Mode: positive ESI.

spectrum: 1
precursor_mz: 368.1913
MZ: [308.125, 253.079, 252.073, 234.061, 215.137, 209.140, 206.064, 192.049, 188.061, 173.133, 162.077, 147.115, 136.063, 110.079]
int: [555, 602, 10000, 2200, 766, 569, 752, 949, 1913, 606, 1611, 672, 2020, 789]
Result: Low-mass fragments fit 173.133 C13H17+. tR 2.5 min.

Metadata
Species: Mus musculus
MS platform: maXis 4G
Preparation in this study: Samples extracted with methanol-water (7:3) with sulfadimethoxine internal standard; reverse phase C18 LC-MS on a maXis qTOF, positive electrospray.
Extract: methanol-water (7:3)
Material: feces
Treatment: PLT bile acid gavage
Study: Bile acids gavage experiment
